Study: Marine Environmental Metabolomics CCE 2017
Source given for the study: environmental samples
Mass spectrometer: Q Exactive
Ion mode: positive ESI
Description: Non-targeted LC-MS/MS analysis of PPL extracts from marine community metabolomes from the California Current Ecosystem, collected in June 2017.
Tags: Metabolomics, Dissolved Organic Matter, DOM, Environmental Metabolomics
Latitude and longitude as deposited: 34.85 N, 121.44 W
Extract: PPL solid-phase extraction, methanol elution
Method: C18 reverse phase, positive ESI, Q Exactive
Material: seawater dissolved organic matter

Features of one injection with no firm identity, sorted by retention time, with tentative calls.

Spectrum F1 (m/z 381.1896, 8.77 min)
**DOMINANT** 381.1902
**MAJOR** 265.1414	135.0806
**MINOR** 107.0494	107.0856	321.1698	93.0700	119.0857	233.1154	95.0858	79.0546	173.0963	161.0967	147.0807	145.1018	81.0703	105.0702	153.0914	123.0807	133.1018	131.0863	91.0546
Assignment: Low-mass fragments fit 135.0806 C9H11O+, 107.0856 C8H11+, 107.0494 C7H7O+.

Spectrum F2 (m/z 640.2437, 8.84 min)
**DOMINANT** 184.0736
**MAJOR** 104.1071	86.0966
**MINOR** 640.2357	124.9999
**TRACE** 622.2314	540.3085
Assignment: Low-mass fragments fit 104.1071 C5H14NO+, 86.0966 C5H12N+. Commonly read as 104.1071 (choline), though other structures fit.

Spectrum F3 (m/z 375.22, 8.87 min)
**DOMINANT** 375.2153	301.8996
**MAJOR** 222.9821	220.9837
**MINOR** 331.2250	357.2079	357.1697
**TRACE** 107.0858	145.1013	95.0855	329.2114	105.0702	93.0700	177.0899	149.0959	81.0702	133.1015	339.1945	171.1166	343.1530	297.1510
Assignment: Low-mass fragments fit 107.0858 C8H11+, 95.0855 C7H11+.

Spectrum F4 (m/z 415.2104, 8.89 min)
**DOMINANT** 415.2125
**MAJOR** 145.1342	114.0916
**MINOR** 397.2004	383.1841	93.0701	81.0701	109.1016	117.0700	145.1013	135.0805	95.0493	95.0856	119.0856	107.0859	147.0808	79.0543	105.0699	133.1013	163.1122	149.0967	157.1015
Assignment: Low-mass fragments fit 145.1342 C7H17N2O+, 114.0916 C6H12NO+, 93.0701 C7H9+.

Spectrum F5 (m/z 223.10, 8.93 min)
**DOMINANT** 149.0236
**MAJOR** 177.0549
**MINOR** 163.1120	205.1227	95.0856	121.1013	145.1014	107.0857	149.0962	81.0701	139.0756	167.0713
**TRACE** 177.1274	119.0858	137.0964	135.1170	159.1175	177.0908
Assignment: Low-mass fragments fit 121.1013 C9H13+, 107.0857 C8H11+, 95.0856 C7H11+.

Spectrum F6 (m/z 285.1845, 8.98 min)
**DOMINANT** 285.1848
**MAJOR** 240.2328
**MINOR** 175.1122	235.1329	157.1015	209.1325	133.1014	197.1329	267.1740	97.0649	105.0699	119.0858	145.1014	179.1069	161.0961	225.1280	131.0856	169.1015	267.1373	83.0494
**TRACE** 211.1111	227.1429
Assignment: Low-mass fragments fit 157.1015 C12H13+, 105.0699 C8H9+, 97.0649 C6H9O+.

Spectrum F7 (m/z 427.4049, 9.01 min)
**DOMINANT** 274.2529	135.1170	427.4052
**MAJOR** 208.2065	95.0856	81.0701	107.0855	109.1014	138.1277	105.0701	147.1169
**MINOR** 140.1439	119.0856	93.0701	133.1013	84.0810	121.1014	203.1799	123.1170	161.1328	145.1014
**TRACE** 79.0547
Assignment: Low-mass fragments fit 135.1170 C10H15+, 95.0856 C7H11+, 81.0701 C6H9+.

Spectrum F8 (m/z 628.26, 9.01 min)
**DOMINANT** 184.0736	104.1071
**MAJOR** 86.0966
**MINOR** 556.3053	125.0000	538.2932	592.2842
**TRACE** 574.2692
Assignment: Low-mass fragments fit 104.1071 C5H14NO+, 86.0966 C5H12N+. Commonly read as 104.1071 (choline), though other structures fit.

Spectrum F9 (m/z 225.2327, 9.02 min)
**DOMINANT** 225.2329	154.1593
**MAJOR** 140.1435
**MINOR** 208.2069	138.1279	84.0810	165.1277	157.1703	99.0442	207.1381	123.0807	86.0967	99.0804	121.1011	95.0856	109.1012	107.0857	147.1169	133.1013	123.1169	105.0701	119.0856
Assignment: Low-mass fragments fit 154.1593 C10H20N+, 140.1435 C9H18N+, 138.1279 C9H16N+.

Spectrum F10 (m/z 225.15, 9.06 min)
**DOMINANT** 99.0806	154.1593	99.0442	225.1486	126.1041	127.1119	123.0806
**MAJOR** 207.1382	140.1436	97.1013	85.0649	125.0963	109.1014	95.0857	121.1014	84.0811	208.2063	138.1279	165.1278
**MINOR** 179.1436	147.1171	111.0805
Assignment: Low-mass fragments fit 127.1119 C8H15O+, 99.0806 C6H11O+, 99.0442 C5H7O2+.

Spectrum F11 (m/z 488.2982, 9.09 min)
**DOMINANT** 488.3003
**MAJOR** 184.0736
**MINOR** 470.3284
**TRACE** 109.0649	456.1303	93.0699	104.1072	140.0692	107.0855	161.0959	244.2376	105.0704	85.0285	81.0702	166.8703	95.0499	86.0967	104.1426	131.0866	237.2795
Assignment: Low-mass fragments fit 109.0649 C7H9O+, 104.1072 C5H14NO+, 93.0699 C7H9+. Commonly read as 104.1072 (choline), though other structures fit.

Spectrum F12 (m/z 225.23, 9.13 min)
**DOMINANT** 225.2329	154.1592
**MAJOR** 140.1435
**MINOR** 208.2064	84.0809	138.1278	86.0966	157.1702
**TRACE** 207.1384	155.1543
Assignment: Unassigned.

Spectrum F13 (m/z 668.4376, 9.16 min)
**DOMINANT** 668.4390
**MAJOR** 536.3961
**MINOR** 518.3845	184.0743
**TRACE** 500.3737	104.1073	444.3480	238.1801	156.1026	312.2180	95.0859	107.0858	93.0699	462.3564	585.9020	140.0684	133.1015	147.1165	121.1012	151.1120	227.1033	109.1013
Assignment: Low-mass fragments fit 156.1026 C8H14NO2+, 104.1073 C5H14NO+, 95.0859 C7H11+.

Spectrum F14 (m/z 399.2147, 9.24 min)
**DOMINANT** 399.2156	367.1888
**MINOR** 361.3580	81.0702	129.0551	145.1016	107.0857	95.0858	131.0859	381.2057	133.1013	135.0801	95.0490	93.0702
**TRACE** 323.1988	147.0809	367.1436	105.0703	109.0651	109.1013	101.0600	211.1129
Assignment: Low-mass fragments fit 129.0551 C6H9O3+, 107.0857 C8H11+, 81.0702 C6H9+.

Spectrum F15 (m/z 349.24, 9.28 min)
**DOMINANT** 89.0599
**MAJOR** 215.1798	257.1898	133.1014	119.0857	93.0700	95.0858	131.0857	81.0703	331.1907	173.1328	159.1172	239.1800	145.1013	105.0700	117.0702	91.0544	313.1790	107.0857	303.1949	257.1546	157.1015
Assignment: Low-mass fragments fit 119.0857 C9H11+, 93.0700 C7H9+, 89.0599 C4H9O2+. Commonly read as 89.0599 (polyethylene glycol unit), though other structures fit.
